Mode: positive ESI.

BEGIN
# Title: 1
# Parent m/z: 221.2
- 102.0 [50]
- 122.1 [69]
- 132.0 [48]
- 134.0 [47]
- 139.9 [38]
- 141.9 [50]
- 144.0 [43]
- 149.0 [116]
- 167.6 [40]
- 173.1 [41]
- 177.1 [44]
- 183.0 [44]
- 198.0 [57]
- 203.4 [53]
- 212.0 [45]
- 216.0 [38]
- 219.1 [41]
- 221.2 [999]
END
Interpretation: The ion is C14H21O2+. This scan alone may not settle the call. Observed at 227 s.

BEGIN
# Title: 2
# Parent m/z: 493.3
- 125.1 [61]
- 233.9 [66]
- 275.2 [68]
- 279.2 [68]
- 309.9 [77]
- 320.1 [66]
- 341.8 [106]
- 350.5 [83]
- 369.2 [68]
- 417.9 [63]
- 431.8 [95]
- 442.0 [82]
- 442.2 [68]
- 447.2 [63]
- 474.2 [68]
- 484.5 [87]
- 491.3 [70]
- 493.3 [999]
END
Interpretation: The ion is C26H46NaO7+. Another ion of the same compound would help confirm this. Observed at 372 s.

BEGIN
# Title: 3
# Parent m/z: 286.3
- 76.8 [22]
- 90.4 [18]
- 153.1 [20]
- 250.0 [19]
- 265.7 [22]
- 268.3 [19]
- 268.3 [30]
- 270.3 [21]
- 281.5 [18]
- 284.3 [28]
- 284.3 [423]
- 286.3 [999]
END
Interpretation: Ion formula probably C18H40NO+. This scan alone may not settle the call. Observed at 445 s.

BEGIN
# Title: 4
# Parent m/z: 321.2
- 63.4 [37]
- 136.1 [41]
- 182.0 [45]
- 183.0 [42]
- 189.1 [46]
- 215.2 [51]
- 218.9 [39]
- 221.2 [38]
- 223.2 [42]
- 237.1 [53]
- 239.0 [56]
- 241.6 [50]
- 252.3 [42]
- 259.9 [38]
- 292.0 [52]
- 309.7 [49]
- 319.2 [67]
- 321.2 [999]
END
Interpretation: The ion is C20H33O3+. This scan alone may not settle the call. Observed at 451 s.

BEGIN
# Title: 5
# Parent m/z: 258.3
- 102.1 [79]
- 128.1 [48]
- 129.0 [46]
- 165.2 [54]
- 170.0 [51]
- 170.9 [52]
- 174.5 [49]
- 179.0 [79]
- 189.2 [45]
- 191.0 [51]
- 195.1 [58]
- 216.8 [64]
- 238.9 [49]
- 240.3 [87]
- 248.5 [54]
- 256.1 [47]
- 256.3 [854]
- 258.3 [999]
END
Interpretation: Ion formula probably C16H36NO+. This scan alone may not settle the call. Observed at 484 s.

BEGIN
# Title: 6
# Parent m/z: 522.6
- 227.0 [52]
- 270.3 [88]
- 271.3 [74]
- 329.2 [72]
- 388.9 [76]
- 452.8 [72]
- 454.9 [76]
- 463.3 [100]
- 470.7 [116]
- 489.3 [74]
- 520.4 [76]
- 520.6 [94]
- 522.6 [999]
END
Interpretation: Ion formula probably C36H76N+. This scan alone may not settle the call. Observed at 493 s.

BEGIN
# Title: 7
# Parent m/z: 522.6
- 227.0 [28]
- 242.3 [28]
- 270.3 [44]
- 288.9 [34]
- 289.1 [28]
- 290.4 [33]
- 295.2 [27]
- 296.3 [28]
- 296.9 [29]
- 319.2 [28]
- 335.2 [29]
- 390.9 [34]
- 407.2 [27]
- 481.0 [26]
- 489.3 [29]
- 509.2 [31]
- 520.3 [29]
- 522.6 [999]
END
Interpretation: Ion formula probably C36H76N+. This scan alone may not settle the call. Observed at 526 s.

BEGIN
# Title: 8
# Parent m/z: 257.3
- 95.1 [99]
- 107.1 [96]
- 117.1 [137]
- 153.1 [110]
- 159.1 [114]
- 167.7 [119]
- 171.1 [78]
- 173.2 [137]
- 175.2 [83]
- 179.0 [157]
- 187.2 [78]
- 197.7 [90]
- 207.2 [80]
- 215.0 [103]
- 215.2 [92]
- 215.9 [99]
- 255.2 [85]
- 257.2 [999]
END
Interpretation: Ion formula probably C16H33O2+. This scan alone may not settle the call. Observed at 544 s.

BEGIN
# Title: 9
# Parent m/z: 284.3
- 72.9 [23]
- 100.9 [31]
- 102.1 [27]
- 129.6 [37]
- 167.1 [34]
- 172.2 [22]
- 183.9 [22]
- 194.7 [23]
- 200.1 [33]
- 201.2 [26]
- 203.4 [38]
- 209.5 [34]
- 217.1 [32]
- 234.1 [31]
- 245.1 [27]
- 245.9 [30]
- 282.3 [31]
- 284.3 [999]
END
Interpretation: Ion formula probably C18H38NO+. This scan alone may not settle the call. Observed at 554 s.

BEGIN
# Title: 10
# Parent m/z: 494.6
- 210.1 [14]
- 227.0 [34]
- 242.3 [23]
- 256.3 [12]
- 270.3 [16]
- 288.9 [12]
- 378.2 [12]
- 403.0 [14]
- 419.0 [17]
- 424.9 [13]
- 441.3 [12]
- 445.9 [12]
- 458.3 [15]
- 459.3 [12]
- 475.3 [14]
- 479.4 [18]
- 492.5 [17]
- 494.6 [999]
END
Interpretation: Ion formula probably C34H72N+. This scan alone may not settle the call. Observed at 555 s.

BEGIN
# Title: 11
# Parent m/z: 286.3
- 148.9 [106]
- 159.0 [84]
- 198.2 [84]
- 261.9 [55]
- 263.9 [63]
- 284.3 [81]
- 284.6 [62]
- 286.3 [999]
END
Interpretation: The ion is C18H40NO+. This scan alone may not settle the call. Observed at 572 s.

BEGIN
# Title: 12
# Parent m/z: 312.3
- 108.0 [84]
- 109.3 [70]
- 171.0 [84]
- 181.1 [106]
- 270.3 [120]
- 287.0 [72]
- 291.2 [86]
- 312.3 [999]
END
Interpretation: Ion formula probably C20H42NO+. This scan alone may not settle the call. Observed at 587 s.

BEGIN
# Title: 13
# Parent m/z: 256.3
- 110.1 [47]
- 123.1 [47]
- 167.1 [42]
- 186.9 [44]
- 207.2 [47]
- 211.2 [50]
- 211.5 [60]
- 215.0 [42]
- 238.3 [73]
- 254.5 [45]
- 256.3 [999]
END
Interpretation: Ion formula probably C16H34NO+. May be an in-source fragment. Observed at 589 s.

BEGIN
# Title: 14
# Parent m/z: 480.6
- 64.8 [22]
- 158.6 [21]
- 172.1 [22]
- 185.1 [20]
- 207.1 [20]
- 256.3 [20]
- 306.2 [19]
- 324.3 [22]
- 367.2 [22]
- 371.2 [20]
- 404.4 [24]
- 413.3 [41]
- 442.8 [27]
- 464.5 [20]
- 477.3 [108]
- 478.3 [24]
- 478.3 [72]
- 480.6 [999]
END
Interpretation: Ion formula probably C33H70N+. This scan alone may not settle the call. Observed at 615 s.

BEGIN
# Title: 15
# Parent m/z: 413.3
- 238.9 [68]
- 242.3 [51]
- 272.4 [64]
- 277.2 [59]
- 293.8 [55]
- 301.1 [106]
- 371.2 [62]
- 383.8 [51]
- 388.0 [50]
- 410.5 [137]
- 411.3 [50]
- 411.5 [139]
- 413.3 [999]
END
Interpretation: Ion formula probably C26H37O4+. May be an in-source fragment. Observed at 615 s.

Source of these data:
Organism or sample type: Cyanobacteria
Mass spectrometer: maXis
Preparation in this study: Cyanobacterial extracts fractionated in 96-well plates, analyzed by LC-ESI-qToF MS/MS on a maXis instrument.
Sample metadata: method: LC-ESI-qToF MS/MS, maXis
Data set: Cyanobacteria
